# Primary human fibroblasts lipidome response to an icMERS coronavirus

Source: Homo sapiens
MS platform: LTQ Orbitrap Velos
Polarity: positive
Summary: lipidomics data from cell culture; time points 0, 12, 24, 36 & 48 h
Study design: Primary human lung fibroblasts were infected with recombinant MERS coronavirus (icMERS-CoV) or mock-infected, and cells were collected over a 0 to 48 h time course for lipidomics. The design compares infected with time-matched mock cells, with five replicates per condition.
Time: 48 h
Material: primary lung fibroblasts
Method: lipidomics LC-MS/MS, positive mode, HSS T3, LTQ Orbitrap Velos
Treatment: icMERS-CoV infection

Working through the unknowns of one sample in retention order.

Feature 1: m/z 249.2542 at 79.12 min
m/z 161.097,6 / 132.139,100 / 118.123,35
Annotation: Low-mass fragments fit 132.139 C7H18NO+, 118.123 C6H16NO+. No confident formula. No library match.

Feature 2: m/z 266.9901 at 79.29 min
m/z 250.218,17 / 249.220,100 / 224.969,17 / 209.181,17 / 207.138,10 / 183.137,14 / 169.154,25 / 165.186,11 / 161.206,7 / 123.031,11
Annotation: Likely inorganic or metal-containing ion. A better scan would help confirm this. Confidence 0.78.

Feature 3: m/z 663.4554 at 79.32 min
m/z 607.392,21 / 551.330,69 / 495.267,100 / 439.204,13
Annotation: Likely Tris(2,4-di-tert-butylphenyl)phosphate, CC(C)(C)c1ccc(OP(=O)(Oc2ccc(C(C)(C)C)cc2C(C)(C)C)Oc2ccc(C(C)(C)C)cc2C(C)(C)C)c(C(C)(C)C)c1 (C42H63O4P, [M+H]+). Class: Organic phosphoric acids and derivatives. Confidence 0.80.
Ranked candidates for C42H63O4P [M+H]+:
Tris(2,4-di-tert-butylphenyl)phosphate, CC(C)(C)c1ccc(OP(=O)(Oc2ccc(C(C)(C)C)cc2C(C)(C)C)Oc2ccc(C(C)(C)C)cc2C(C)(C)C)c(C(C)(C)C)c1 0.80
tris(3,5-ditert-butylphenyl) phosphate, CC(C)(C)c1cc(OP(=O)(Oc2cc(C(C)(C)C)cc(C(C)(C)C)c2)Oc2cc(C(C)(C)C)cc(C(C)(C)C)c2)cc(C(C)(C)C)c1 0.04
not listed 0.16
Peak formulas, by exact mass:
439.204 C26H32O4P+
495.267 C30H40O4P+ loss of C12H24
551.330 C34H48O4P+ loss of C8H16
607.392 C38H56O4P+ loss of C4H8

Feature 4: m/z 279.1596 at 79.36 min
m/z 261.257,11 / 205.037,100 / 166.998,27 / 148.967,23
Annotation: Ion formula C16H23O4+; adduct and structure open. A better scan would help confirm this. Much of the strong signal is not assigned to this ion.

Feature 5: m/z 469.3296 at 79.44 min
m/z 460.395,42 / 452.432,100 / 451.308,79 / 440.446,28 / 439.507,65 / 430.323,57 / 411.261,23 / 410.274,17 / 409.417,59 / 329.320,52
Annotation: Ion formula probably C28H46NaO4+. This ion alone may not settle the call.

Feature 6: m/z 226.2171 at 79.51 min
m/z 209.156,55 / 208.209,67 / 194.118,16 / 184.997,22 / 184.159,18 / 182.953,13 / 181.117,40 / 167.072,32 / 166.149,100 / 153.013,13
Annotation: Ion formula probably C14H28NO+. A better scan would help confirm this. Much of the strong signal is not assigned to this ion.

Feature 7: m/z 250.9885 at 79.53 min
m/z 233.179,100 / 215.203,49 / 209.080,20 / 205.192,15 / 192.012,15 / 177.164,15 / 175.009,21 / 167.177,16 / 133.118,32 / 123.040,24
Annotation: Likely inorganic or metal-containing ion. A better scan would help confirm this. Confidence 0.78.

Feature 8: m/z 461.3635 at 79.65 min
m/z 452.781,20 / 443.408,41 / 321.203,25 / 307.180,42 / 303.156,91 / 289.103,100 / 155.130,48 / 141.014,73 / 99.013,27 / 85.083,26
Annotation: Ion formula probably C29H49O4+. A better scan would help confirm this. Much of the strong signal is not assigned to this ion.
